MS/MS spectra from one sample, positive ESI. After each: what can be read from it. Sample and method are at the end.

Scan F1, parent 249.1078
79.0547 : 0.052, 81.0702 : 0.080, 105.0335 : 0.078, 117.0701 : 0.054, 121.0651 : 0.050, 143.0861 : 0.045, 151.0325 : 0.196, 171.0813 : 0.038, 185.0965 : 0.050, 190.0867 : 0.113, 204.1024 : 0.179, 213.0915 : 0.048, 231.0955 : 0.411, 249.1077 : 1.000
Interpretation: By mass alone: 143.0861 C11H11+, 121.0651 C8H9O+, 117.0701 C9H9+, 81.0702 C6H9+, 79.0547 C6H7+. Elutes at 2.6 min.

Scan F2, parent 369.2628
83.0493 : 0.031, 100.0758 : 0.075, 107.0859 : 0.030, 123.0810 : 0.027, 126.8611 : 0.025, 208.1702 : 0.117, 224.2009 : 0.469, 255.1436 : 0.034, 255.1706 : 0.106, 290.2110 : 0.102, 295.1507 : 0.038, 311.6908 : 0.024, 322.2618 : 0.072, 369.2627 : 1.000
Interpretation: By mass alone: 107.0859 C8H11+, 100.0758 C5H10NO+, 83.0493 C5H7O+. Elutes at 2.7 min.

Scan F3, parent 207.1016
83.0493 : 0.093 C5H7O+, 91.0541 : 0.066 C7H7+, 95.0492 : 0.053 C6H7O+, 105.0337 : 0.099 C7H5O+, 107.0491 : 0.068 C7H7O+, 111.0441 : 0.319 C6H7O2+, 128.0620 : 0.087, 129.0699 : 0.204 C10H9+, 143.0855 : 0.297 C11H11+, 147.0804 : 0.071 C10H11O+, 161.0959 : 0.083 C11H13O+, 171.0805 : 0.356 C12H11O+, 189.0911 : 1.000 C12H13O2+, 207.1006 : 0.096 precursor
Interpretation: The ion is C12H15O3+. A better scan would help confirm this. Elutes at 2.8 min.

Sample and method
Source: Marinobacter
MS platform: Q Exactive
Study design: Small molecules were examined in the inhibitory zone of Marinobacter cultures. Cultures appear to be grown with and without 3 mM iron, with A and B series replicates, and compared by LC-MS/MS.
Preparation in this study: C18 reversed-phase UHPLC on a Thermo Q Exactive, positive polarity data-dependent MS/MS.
Treatment: iron 3 mM
Study: Bacterial inhibitory zone exp 20190118
